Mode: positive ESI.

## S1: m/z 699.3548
top (above 60% of base peak): 699.353 [C33H56NaO14+ precursor]. mid (5-25%): 641.349; 567.349; 642.351. low (below 5%): 199.093 [C8H16NaO4+].
Assignment: Best ion formula, uncertain: C33H56NaO14+. (p = 0.61). Eluted at 13.8 min.

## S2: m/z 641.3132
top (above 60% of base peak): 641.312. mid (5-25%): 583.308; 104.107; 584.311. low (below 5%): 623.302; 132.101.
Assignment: Small ions: 104.107 C5H14NO+. Commonly read as 104.107 (choline), though other structures fit. Ranked ion formulas (unconfirmed): C27H49N2O15+ (score 0.29, explains 100%). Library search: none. Eluted at 12.7 min.

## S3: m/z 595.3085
top (above 60% of base peak): 595.308 [C29H48NaO11+ precursor]. mid (5-25%): 537.302. low (below 5%): 538.306; 577.298 [C29H46NaO10+]; 185.042 [C6H10NaO5+]; 578.302; 141.016 [C4H6NaO4+]; 301.125 [C12H22NaO7+]; 213.073 [C8H14NaO5+]; 229.068 [C8H14NaO6+]; 202.043; 155.067.
Assignment: Likely formula C29H48O11 ([M+Na]+, ion C29H48NaO11+). (p = 0.85). Eluted at 15.2 min.

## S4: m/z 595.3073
top (above 60% of base peak): 551.319 [C28H48NaO9+]. high (25-60%): 595.303 [C29H48NaO11+ precursor]. mid (5-25%): 552.322; 104.107. low (below 5%): 132.102; 171.063; 349.185; 199.094; 287.146; 215.089; 533.310; 155.068; 425.213; 479.261.
Assignment: Likely formula C29H48O11 ([M+Na]+, ion C29H48NaO11+). (p = 0.81). Eluted at 14.1 min.

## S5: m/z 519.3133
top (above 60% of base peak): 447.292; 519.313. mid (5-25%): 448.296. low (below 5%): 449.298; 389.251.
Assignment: Likely formula C24H48O10 ([M+Na]+, ion C24H48NaO10+). Likely class: Carboxylic acids and derivatives. (p = 0.85). Eluted at 12.9 min.
Ranked candidates for C24H48O10 [M+Na]+: CC(O)COC(C)COC(C)COC(C)COC(C)COC(C)COC(C)COCCC(=O)O 22% | CC(O)COC(C)COC(C)COC(C)COC(C)COC(C)COC(C)COC(C)C(=O)O (in silico) 4% | CCCCCCCOCCOCCOCCOCCOCCOCCOCCOCCC(=O)O 3% | CC(CO)OCC(C)OCC(C)OCC(C)OCC(C)OCC(C)OCC(C)OCCC(=O)O (in silico) 3% | something else 68%

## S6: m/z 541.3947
top (above 60% of base peak): 59.050 [C3H7O+]. high (25-60%): 117.091 [C6H13O2+]. mid (5-25%): 59.047; 117.070 [C9H9+]; 115.076 [C6H11O2+]; 57.034 [C3H5O+]; 99.081 [C6H11O+]; 107.086 [C8H11+]; 173.133 [C13H17+]. low (below 5%): 97.065 [C6H9O+]; 133.102 [C10H13+]; 178.087; 147.118; 119.086 [C9H11+].
Assignment: [M+H]+ of C27H56O10, probably PPG (9), CC(O)COC(C)COC(C)COC(C)COC(C)COC(C)COC(C)COC(C)COC(C)CO. Likely class: Organooxygen compounds. (p = 0.74). Eluted at 14.1 min.
Ranked candidates for C27H56O10 [M+H]+: PPG (9), CC(O)COC(C)COC(C)COC(C)COC(C)COC(C)COC(C)COC(C)COC(C)CO 74% | something else 26%

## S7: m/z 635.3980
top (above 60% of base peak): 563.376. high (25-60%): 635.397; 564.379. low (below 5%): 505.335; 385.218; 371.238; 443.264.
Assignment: Likely formula C30H60O12 ([M+Na]+, ion C30H60NaO12+). Another ion of the same compound would help confirm this. (p = 0.89). Eluted at 15.4 min.

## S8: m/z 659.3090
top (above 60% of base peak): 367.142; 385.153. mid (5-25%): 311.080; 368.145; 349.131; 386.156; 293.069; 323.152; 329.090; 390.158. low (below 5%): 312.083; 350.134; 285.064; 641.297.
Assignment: Ranked ion formulas (unconfirmed): C37H47N4O3S2+ (score 0.24, explains 100%); C34H48N2O9P+ (score 0.09, explains 100%). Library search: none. Eluted at 14.9 min.

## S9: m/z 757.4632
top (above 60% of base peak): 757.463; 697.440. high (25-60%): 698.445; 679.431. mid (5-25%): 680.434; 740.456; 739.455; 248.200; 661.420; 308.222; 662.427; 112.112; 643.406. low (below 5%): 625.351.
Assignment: Precursor loses C2H4O2 to 697.440. Small ions: 112.112 C7H14N+. No formula scored well. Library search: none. Eluted at 14.1 min.

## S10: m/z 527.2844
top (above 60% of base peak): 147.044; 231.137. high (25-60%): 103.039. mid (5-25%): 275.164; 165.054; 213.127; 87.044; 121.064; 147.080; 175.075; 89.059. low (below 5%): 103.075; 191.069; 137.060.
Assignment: Ranked ion formulas (unconfirmed): C27H43O10+ (score 0.82, explains 91%). Assuming C27H43O10+: fragment formulas: 275.164 C17H23O3+, 231.137 C15H19O2+, 213.127 C15H17O+, 175.075 C11H11O2+, 165.054 C9H9O3+, 147.080 C10H11O+, 147.044 C9H7O2+, 137.060 C8H9O2+, 121.064 C8H9O+, 103.075 C5H11O2+, 103.039 C4H7O3+, 89.059 C4H9O2+, 87.044 C4H7O2+. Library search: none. Eluted at 13.2 min.

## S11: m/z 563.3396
top (above 60% of base peak): 563.340 [C26H52NaO11+ precursor]. mid (5-25%): 505.335. low (below 5%): 506.338; 435.198; 490.300; 371.203 [C17H32NaO7+]; 104.107; 447.296 [C23H43O8+]; 429.242; 491.317 [C23H48NaO9+]; 519.254; 389.252; 149.082; 122.071.
Assignment: Likely formula C26H52O11 ([M+Na]+, ion C26H52NaO11+). (p = 0.77). Eluted at 13.4 min.
Ranked candidates for C26H52O11 [M+Na]+: CC(O)COC(C)COC(C)COC(C)COC(C)COC(C)COC(C)COC(C)COCC(=O)O (in silico) 9% | CC(CO)OCC(C)OCC(C)OCC(C)OCC(C)OCC(C)OCC(C)OCC(C)OCC(=O)O (in silico) 6% | something else 85%

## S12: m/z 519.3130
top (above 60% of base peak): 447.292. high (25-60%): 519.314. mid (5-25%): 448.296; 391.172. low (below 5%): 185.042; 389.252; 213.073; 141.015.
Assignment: Likely formula C24H48O10 ([M+Na]+, ion C24H48NaO10+). (p = 0.85). Eluted at 12.8 min.
Ranked candidates for C24H48O10 [M+Na]+: CC(O)COC(C)COC(C)COC(C)COC(C)COC(C)COC(C)COCCC(=O)O 22% | CC(O)COC(C)COC(C)COC(C)COC(C)COC(C)COC(C)COC(C)C(=O)O (in silico) 4% | CCCCCCCOCCOCCOCCOCCOCCOCCOCCOCCC(=O)O 3% | CC(CO)OCC(C)OCC(C)OCC(C)OCC(C)OCC(C)OCC(C)OCCC(=O)O (in silico) 3% | something else 68%

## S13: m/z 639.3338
top (above 60% of base peak): 639.334 [C31H52NaO12+ precursor]. mid (5-25%): 581.329; 582.331. low (below 5%): 621.323 [C31H50NaO11+]; 345.152; 185.041 [C6H10NaO5+]; 301.124 [C12H22NaO7+]; 155.067 [C6H12NaO3+]; 483.216; 213.073 [C8H14NaO5+]; 229.067 [C8H14NaO6+]; 622.323; 141.015; 315.177.
Assignment: Best ion formula, uncertain: C31H52NaO12+. (p = 0.61). Eluted at 15.2 min.

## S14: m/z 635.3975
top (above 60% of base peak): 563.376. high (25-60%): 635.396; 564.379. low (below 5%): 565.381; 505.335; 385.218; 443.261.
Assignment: Likely formula C30H60O12 ([M+Na]+, ion C30H60NaO12+). Another ion of the same compound would help confirm this. (p = 0.89). Eluted at 15.6 min.

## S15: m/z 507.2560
top (above 60% of base peak): 507.255 [C25H40NaO9+ precursor]. mid (5-25%): 489.245 [C25H38NaO8+]; 449.250 [C23H38NaO7+]. low (below 5%): 490.249; 185.042 [C6H10NaO5+]; 391.172 [C19H28NaO7+]; 141.016 [C4H6NaO4+]; 213.073 [C8H14NaO5+]; 351.142; 450.255; 202.044; 229.068 [C8H14NaO6+]; 392.175; 271.079.
Assignment: Likely formula C25H40O9 ([M+Na]+, ion C25H40NaO9+). (p = 0.90). Eluted at 14.8 min.

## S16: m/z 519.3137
top (above 60% of base peak): 447.292 [C21H44NaO8+]; 519.313 [C24H48NaO10+ precursor]. mid (5-25%): 448.295. low (below 5%): 449.297; 124.087; 147.044; 123.079; 389.251; 103.039; 232.141; 231.138; 110.071.
Assignment: Likely formula C24H48O10 ([M+Na]+, ion C24H48NaO10+). (p = 0.85). Eluted at 13.1 min.
Ranked candidates for C24H48O10 [M+Na]+: CC(O)COC(C)COC(C)COC(C)COC(C)COC(C)COC(C)COCCC(=O)O 22% | CC(O)COC(C)COC(C)COC(C)COC(C)COC(C)COC(C)COC(C)C(=O)O (in silico) 4% | CCCCCCCOCCOCCOCCOCCOCCOCCOCCOCCC(=O)O 3% | CC(CO)OCC(C)OCC(C)OCC(C)OCC(C)OCC(C)OCC(C)OCCC(=O)O (in silico) 3% | something else 68%

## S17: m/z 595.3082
top (above 60% of base peak): 595.308 [C29H48NaO11+ precursor]. mid (5-25%): 537.303. low (below 5%): 538.307; 577.297 [C29H46NaO10+]; 185.042 [C6H10NaO5+]; 578.297; 213.073 [C8H14NaO5+]; 141.016 [C4H6NaO4+]; 479.221; 345.152; 229.067; 301.125; 539.312.
Assignment: Likely formula C29H48O11 ([M+Na]+, ion C29H48NaO11+). (p = 0.85). Eluted at 15.4 min.

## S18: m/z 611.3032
top (above 60% of base peak): 611.302 [C29H48NaO12+ precursor]. mid (5-25%): 553.297; 104.107. low (below 5%): 554.300; 593.292 [C29H46NaO11+]; 132.102; 349.107; 345.151 [C14H26NaO8+]; 185.042 [C6H10NaO5+]; 594.292; 105.110; 229.068 [C8H14NaO6+]; 555.306; 199.094 [C8H16NaO4+].
Assignment: Best ion formula, uncertain: C29H48NaO12+. (p = 0.51). Eluted at 13.3 min.

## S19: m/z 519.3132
top (above 60% of base peak): 447.292 [C21H44NaO8+]; 519.313 [C24H48NaO10+ precursor]. mid (5-25%): 448.296. low (below 5%): 449.298; 124.087; 123.079; 389.251; 110.071.
Assignment: Likely formula C24H48O10 ([M+Na]+, ion C24H48NaO10+). Likely class: Carboxylic acids and derivatives. A better scan would help confirm this. (p = 0.79). Eluted at 13.1 min.
Ranked candidates for C24H48O10 [M+Na]+: CC(O)COC(C)COC(C)COC(C)COC(C)COC(C)COC(C)COCCC(=O)O 16% | CC(O)COC(C)COC(C)COC(C)COC(C)COC(C)COC(C)COC(C)C(=O)O (in silico) 3% | something else 81%

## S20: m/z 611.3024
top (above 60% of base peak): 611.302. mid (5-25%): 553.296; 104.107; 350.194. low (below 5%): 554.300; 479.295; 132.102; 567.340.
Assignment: Small ions: 132.102 C6H14NO2+, 104.107 C5H14NO+. Commonly read as 104.107 (choline), though other structures fit. No formula scored well. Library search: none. Eluted at 13.6 min.

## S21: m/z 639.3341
top (above 60% of base peak): 639.333 [C31H52NaO12+ precursor]. mid (5-25%): 581.328; 582.332. low (below 5%): 621.323 [C31H50NaO11+]; 345.153; 185.042 [C6H10NaO5+]; 199.095 [C10H15O4+].
Assignment: Best ion formula, uncertain: C31H52NaO12+. (p = 0.61). Eluted at 15.3 min.

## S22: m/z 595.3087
top (above 60% of base peak): 551.319 [C28H48NaO9+]. high (25-60%): 595.304 [C29H48NaO11+ precursor]. mid (5-25%): 552.322; 104.107. low (below 5%): 132.102; 171.062; 199.094; 155.068; 305.084; 425.215; 349.183; 215.089; 287.146; 127.036.
Assignment: Likely formula C29H48O11 ([M+Na]+, ion C29H48NaO11+). (p = 0.81). Eluted at 14.1 min.

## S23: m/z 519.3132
top (above 60% of base peak): 447.292. high (25-60%): 519.315 [C24H48NaO10+ precursor]. mid (5-25%): 448.296; 391.172; 185.042 [C6H10NaO5+]. low (below 5%): 213.073; 392.175; 141.013; 229.068; 202.044; 389.251; 501.375; 445.349.
Assignment: Likely formula C24H48O10 ([M+Na]+, ion C24H48NaO10+). (p = 0.83). Eluted at 12.8 min.
Ranked candidates for C24H48O10 [M+Na]+: CC(O)COC(C)COC(C)COC(C)COC(C)COC(C)COC(C)COCCC(=O)O 22% | CC(O)COC(C)COC(C)COC(C)COC(C)COC(C)COC(C)COC(C)C(=O)O (in silico) 4% | CCCCCCCOCCOCCOCCOCCOCCOCCOCCOCCC(=O)O 3% | CC(CO)OCC(C)OCC(C)OCC(C)OCC(C)OCC(C)OCC(C)OCCC(=O)O (in silico) 3% | something else 68%

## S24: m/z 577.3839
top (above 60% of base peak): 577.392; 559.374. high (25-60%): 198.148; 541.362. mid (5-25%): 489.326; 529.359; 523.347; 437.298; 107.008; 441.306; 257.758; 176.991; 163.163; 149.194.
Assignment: Precursor loses H2O to 559.374, 2 H2O to 541.362. No formula scored well. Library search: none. Eluted at 12.2 min.

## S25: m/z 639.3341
top (above 60% of base peak): 639.334 [C31H52NaO12+ precursor]. mid (5-25%): 581.329; 582.332. low (below 5%): 621.321 [C31H50NaO11+]; 141.015 [C4H6NaO4+]; 185.040; 345.150 [C14H26NaO8+]; 523.251 [C25H40NaO10+]; 622.328; 155.067 [C6H12NaO3+]; 566.383.
Assignment: Best ion formula, uncertain: C31H52NaO12+. (p = 0.61). Eluted at 15.5 min.

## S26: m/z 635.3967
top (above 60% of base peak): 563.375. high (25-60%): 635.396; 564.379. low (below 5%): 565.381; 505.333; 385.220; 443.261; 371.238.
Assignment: Likely formula C30H60O12 ([M+Na]+, ion C30H60NaO12+). Another ion of the same compound would help confirm this. (p = 0.89). Eluted at 15.6 min.

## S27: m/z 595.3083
top (above 60% of base peak): 595.308 [C29H48NaO11+ precursor]. mid (5-25%): 537.303. low (below 5%): 538.306; 577.298 [C29H46NaO10+]; 185.042 [C6H10NaO5+]; 301.125 [C12H22NaO7+]; 578.300; 141.015 [C4H6NaO4+]; 229.067 [C8H14NaO6+]; 213.073 [C8H14NaO5+]; 271.152.
Assignment: Likely formula C29H48O11 ([M+Na]+, ion C29H48NaO11+). (p = 0.85). Eluted at 15.2 min.

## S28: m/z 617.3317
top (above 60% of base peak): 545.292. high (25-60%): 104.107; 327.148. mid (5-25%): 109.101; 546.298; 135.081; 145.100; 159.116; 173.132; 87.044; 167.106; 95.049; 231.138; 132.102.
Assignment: Small ions: 173.132 C13H17+, 159.116 C12H15+, 145.100 C11H13+, 135.081 C9H11O+, 109.101 C8H13+, 104.107 C5H14NO+, 87.044 C4H7O2+. Commonly read as 104.107 (choline), though other structures fit. No formula scored well. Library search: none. Eluted at 13.9 min.

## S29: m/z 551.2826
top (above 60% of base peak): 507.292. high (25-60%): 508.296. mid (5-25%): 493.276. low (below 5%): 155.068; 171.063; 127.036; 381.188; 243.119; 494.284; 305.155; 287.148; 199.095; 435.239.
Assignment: Precursor loses CO2 to 507.292. Ranked ion formulas (unconfirmed): C27H44NaO10+ (score 0.42, explains 82%). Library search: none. Eluted at 13.9 min.

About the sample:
Organism or sample type: Ostreopsis
MS platform: LTQ Orbitrap Elite
Preparation in this study: Culture supernatant extracted by solid phase extraction on PPL at pH 2 or pH 8, eluted with methanol; LC-MS/MS on LTQ Orbitrap Elite, HCD 25 fragmentation in some runs.
Sample: extract: PPL solid phase extraction at pH 8; material: culture supernatant; method: high m/z range
Dataset: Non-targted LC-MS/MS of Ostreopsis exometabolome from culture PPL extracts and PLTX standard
Tags: Ostreopsis, DOM, exometabolome
